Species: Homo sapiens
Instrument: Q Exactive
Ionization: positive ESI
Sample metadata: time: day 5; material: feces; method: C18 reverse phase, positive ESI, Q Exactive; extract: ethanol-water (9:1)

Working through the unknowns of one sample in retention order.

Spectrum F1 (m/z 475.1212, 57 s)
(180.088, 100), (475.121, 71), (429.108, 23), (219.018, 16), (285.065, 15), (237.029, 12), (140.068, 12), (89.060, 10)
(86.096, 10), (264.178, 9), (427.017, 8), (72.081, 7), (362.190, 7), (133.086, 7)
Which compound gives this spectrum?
Composition C21H24NaO11+; not identified further. Another ion of the same compound would help confirm this. Some main peaks are unassigned, so the spectrum may be mixed.

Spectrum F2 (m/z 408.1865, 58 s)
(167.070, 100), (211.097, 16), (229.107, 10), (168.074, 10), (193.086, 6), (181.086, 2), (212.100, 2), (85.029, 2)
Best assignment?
Tentatively COc1cc(CC(O)CO)cc(OC)c1OC1OC(CO)C(O)C(O)C1O or a related isomer (C17H26O10, [M+NH4]+).
Peak formulas, by exact mass: 167.070 C9H11O3+; 193.086 C11H13O3+; 211.097 C11H15O4+; 229.107 C11H17O5+
Structure candidates for C17H26O10 [M+NH4]+, most likely first: 0.53 COc1cc(CC(O)CO)cc(OC)c1OC1OC(CO)C(O)C(O)C1O; 0.10 Todatriol glucoside, COc1cc(CC(O)COC2OC(CO)C(O)C(O)C2O)cc(O)c1OC; 0.06 COc1cc(CC(O)COC2OC(CO)C(O)C(O)C2O)cc(OC)c1O; 0.31 other

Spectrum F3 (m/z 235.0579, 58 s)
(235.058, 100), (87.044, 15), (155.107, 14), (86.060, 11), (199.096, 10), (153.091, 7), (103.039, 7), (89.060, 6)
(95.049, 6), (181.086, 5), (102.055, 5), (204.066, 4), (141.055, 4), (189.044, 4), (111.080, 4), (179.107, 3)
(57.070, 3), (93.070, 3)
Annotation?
Tentative composition C10H12NaO5+. Another ion of the same compound would help confirm this.

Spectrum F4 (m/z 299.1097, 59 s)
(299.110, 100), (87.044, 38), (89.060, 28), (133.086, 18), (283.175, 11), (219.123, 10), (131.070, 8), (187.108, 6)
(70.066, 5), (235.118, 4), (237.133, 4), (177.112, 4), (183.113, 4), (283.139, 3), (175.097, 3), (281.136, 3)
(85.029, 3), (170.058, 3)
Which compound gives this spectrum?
Fragments with one fitting formula: 133.086 C6H13O3+, 131.070 C6H11O3+, 89.060 C4H9O2+, 87.044 C4H7O2+, 85.029 C4H5O2+, 70.066 C4H8N+.

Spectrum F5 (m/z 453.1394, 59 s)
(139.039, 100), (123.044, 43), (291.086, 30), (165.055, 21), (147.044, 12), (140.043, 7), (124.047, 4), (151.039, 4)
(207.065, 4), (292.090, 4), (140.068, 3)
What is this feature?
Tentatively Catechin 7-O-glucopyranoside, OCC1OC(Oc2cc(O)c3c(c2)OC(c2ccc(O)c(O)c2)C(O)C3)C(O)C(O)C1O or a related isomer (C21H24O11, [M+H]+).
Peak formulas, by exact mass: 123.044 C7H7O2+; 139.039 C7H7O3+; 147.044 C9H7O2+; 151.039 C8H7O3+; 165.055 C9H9O3+; 207.065 C11H11O4+; 291.086 C15H15O6+
Structure candidates for C21H24O11 [M+H]+, most likely first: 0.50 Catechin 7-O-glucopyranoside, OCC1OC(Oc2cc(O)c3c(c2)OC(c2ccc(O)c(O)c2)C(O)C3)C(O)C(O)C1O; 0.17 Catechin-5-O-glucoside, OCC1OC(Oc2cc(O)cc3c2CC(O)C(c2ccc(O)c(O)c2)O3)C(O)C(O)C1O; 0.07 Catechin 4'-O-glucopyranoside, OCC1OC(Oc2ccc(C3Oc4cc(O)cc(O)c4CC3O)cc2O)C(O)C(O)C1O; 0.05 Catechin 3'-glucoside, OCC1OC(Oc2cc(C3Oc4cc(O)cc(O)c4CC3O)ccc2O)C(O)C(O)C1O; 0.21 other

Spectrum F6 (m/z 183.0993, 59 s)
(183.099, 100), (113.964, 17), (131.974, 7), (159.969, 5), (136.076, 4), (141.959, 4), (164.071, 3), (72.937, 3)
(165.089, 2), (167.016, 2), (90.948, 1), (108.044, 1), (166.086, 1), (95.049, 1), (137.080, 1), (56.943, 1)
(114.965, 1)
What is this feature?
Composition C6H11N6O+; not identified further. This scan alone may not settle the call.

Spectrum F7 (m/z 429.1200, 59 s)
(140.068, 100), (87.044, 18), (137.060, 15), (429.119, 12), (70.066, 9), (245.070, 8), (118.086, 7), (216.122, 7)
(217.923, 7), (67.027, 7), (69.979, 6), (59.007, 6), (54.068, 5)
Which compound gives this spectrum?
Fragments with one fitting formula: 118.086 C5H12NO2+, 87.044 C4H7O2+, 70.066 C4H8N+.

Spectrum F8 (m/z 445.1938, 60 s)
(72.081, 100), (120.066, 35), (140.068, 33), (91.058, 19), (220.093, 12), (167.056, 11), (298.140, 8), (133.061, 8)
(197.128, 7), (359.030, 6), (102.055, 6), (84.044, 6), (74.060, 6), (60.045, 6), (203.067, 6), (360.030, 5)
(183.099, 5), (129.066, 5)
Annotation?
Fragments with one fitting formula: 120.066 C4H10NO3+, 102.055 C4H8NO2+, 84.044 C4H6NO+, 74.060 C3H8NO+, 72.081 C4H10N+, 60.045 C2H6NO+.

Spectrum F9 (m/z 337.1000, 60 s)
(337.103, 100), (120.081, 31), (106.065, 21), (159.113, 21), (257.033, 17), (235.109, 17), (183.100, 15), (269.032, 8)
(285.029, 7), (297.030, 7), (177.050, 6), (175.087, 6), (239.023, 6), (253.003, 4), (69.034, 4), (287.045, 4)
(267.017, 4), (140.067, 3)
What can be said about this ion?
Fragments with one fitting formula: 159.113 C7H15N2O2+, 120.081 C8H10N+, 106.065 C7H8N+, 69.034 C4H5O+. Candidate ion formulas, none certain: C13H18N2NaO7+, score 0.12.

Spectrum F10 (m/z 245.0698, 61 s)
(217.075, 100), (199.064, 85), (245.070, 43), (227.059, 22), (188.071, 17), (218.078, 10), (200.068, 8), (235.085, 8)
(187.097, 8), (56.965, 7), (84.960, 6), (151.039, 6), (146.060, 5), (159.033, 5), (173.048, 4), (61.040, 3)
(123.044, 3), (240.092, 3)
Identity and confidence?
Likely metal adduct ion.

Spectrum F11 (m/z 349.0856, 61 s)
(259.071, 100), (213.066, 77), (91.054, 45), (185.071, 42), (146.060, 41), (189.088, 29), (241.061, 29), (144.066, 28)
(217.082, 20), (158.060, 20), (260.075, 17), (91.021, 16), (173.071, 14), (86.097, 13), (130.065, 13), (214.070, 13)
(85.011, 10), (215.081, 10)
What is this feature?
Tentative composition C16H17N2O5S+. Another ion of the same compound would help confirm this.
Peak formulas, by exact mass: 85.011 C4H5S+; 91.021 C3H7OS+; 91.054 C7H7+; 130.065 C9H8N+; 144.066 C6H10NO3+; 146.060 C9H8NO+; 158.060 C10H8NO+; 173.071 C10H9N2O+; 185.071 C11H9N2O+; 213.066 C12H9N2O2+; 215.081 C12H11N2O2+; 217.082 C8H13N2O5+; 241.061 C13H9N2O3+; 259.071 C13H11N2O4+

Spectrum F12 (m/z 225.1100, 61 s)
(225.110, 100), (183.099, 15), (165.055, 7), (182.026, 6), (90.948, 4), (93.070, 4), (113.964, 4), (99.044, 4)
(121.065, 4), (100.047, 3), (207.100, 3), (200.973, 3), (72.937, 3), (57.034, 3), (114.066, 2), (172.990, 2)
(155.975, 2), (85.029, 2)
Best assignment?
Tentative composition C10H18NaO4+. This scan alone may not settle the call.

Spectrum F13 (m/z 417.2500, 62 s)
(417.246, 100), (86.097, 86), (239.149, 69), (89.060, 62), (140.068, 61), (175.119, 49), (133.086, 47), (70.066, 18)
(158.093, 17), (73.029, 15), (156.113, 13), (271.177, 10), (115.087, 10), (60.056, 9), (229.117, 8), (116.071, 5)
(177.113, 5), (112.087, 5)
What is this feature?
Fragments with one fitting formula: 133.086 C6H13O3+, 116.071 C5H10NO2+, 115.087 C5H11N2O+, 112.087 C5H10N3+, 89.060 C4H9O2+, 86.097 C5H12N+, 73.029 C3H5O2+, 70.066 C4H8N+.

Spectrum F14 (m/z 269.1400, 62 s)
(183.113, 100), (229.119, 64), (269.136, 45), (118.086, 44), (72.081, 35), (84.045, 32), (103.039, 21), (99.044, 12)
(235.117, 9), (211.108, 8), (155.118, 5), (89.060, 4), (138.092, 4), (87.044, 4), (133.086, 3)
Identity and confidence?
Fragments with one fitting formula: 155.118 C8H15N2O+, 103.039 C4H7O3+, 99.044 C5H7O2+, 84.045 C4H6NO+, 72.081 C4H10N+.

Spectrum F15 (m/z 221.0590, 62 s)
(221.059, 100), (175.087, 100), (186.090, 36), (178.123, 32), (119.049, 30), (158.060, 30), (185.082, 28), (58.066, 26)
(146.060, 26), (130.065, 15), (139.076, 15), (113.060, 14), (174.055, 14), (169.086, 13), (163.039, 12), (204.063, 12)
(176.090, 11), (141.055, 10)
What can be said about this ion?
Tentative composition C10H10ClN4+. This scan alone may not settle the call.

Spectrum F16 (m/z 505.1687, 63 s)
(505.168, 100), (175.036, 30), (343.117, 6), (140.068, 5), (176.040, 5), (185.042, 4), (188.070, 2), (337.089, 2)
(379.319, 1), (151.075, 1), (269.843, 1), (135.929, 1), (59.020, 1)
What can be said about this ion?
Likely formula C23H30O11 ([M+Na]+, ion C23H30NaO11+).
Peak formulas, by exact mass: 151.075 C9H11O2+; 175.036 C8H8NaO3+; 185.042 C6H10NaO5+; 337.089 C14H18NaO8+; 505.168 C23H30NaO11+ (precursor)
Structure candidates for C23H30O11 [M+Na]+, most likely first: 0.15 COc1cc(C(CO)C(O)c2ccc(OC3OC(CO)C(O)C(O)C3O)c(OC)c2)ccc1O; 0.85 other

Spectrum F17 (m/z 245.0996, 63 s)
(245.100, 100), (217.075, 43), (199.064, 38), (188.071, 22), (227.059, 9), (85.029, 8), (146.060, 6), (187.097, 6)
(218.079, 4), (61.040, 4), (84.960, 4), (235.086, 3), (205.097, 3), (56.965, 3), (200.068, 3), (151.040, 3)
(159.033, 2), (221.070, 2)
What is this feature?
Tentative composition C9H18NaO6+. This scan alone may not settle the call.

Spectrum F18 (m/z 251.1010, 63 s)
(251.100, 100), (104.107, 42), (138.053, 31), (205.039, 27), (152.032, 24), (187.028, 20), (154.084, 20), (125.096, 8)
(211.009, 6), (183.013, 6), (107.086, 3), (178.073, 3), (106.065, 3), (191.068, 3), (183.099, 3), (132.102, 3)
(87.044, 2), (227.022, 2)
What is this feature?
Likely formula C10H16N2O4 ([M+Na]+, ion C10H16N2NaO4+). Another ion of the same compound would help confirm this.
Peak formulas, by exact mass: 87.044 C4H7O2+; 104.107 C5H14NO+; 106.065 C7H8N+; 107.086 C8H11+; 125.096 C8H13O+; 132.102 C6H14NO2+; 138.053 C5H9NNaO2+; 152.032 C5H7NNaO3+; 154.084 C6H13NNaO2+; 183.099 C8H16NaO3+; 191.068 C9H12NaO3+; 251.100 C10H16N2NaO4+ (precursor)

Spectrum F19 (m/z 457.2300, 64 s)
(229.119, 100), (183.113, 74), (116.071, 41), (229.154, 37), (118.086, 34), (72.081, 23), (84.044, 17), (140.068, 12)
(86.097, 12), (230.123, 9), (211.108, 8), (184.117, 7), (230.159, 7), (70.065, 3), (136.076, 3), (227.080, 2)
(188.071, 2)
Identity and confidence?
Tentative composition C20H33N4O8+.
Peak formulas, by exact mass: 72.081 C4H10N+; 84.044 C4H6NO+; 86.097 C5H12N+; 116.071 C5H10NO2+; 118.086 C5H12NO2+; 183.113 C9H15N2O2+; 211.108 C10H15N2O3+; 229.119 C10H17N2O4+; 229.154 C11H21N2O3+

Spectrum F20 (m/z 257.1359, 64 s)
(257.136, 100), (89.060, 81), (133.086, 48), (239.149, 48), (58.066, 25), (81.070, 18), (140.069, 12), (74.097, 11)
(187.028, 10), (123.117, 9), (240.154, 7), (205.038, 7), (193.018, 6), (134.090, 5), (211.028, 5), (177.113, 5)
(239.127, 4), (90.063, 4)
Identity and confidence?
Fragments with one fitting formula: 133.086 C6H13O3+, 89.060 C4H9O2+, 81.070 C6H9+, 74.097 C4H12N+, 58.066 C3H8N+.

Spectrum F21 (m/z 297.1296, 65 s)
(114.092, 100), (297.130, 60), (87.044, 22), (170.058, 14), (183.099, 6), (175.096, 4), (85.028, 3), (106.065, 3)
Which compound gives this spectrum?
Candidate ion formulas, none certain: C10H21N2O8+, score 0.68. Under C10H21N2O8+: fragments: 114.092 C6H12NO+, 87.044 C4H7O2+.

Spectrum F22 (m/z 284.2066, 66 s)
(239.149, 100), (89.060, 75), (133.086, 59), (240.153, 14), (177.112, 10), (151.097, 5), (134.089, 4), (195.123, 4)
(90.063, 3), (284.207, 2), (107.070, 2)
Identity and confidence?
Tentatively 3,6,9,12,15-Pentaoxaheptadecan-1-ol, CCOCCOCCOCCOCCOCCO (C12H26O6, [M+NH4]+).
Peak formulas, by exact mass: 89.060 C4H9O2+; 133.086 C6H13O3+; 151.097 C6H15O4+; 239.149 C10H23O6+; 284.207 C12H30NO6+ (precursor)
Structure candidates for C12H26O6 [M+NH4]+, most likely first: 0.55 3,6,9,12,15-Pentaoxaheptadecan-1-ol, CCOCCOCCOCCOCCOCCO; 0.45 other

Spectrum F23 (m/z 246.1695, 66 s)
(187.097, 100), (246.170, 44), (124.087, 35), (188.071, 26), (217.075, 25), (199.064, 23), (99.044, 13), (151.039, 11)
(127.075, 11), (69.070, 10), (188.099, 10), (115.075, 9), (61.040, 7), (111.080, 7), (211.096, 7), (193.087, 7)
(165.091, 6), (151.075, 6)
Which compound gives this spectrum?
Likely formula C12H24NO4 ([M]+, ion C12H24NO4+).
Peak formulas, by exact mass: 69.070 C5H9+; 99.044 C5H7O2+; 111.080 C7H11O+; 115.075 C6H11O2+; 127.075 C7H11O2+; 151.075 C9H11O2+; 165.091 C10H13O2+; 187.097 C9H15O4+; 246.170 C12H24NO4+ (precursor)
Structure candidates for C12H24NO4 [M]+, most likely first: 0.12 2-(6-carboxyhexanoyloxy)ethyl-trimethylazanium, C[N+](C)(C)CCOC(=O)CCCCCC(=O)O (in silico); 0.88 other

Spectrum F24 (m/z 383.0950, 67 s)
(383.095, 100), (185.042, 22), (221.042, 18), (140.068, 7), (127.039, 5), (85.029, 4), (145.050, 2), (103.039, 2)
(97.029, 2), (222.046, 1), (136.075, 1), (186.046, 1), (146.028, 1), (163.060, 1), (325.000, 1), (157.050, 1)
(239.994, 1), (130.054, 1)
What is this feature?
Likely COc1cc(C(=O)OC2OC(CO)C(O)C(O)C2O)cc(O)c1OC or a close isomer (C15H20O10, [M+Na]+).
Peak formulas, by exact mass: 85.029 C4H5O2+; 97.029 C5H5O2+; 103.039 C4H7O3+; 127.039 C6H7O3+; 145.050 C6H9O4+; 185.042 C6H10NaO5+; 221.042 C9H10NaO5+; 383.095 C15H20NaO10+ (precursor)
Structure candidates for C15H20O10 [M+Na]+, most likely first: 0.11 Benzoic acid + 1O, 2MeO, O-Hex, COc1cc(C(=O)OC2OC(CO)C(O)C(O)C2O)cc(OC)c1O; 0.10 Glucosyringic acid, COc1cc(C(=O)O)cc(OC)c1OC1OC(CO)C(O)C(O)C1O; 0.06 COc1cc(C(=O)OC2OC(CO)C(O)C(O)C2O)cc(O)c1OC; 0.73 other

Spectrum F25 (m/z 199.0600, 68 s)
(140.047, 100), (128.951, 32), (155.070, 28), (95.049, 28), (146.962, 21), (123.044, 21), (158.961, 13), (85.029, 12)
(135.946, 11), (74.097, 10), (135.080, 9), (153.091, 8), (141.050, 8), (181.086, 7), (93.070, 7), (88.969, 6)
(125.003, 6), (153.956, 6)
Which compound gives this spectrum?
Tentatively Syringic acid, COc1cc(C(=O)O)cc(OC)c1O or a related isomer (C9H10O5, [M+H]+).
Peak formulas, by exact mass: 85.029 C4H5O2+; 93.070 C7H9+; 95.049 C6H7O+; 123.044 C7H7O2+; 140.047 C7H8O3+•; 155.070 C8H11O3+
Structure candidates for C9H10O5 [M+H]+, most likely first: 0.27 Syringic acid, COc1cc(C(=O)O)cc(OC)c1O; 0.12 3-Hydroxy-4,5-dimethoxybenzoic acid, COc1cc(C(=O)O)cc(O)c1OC; 0.61 other
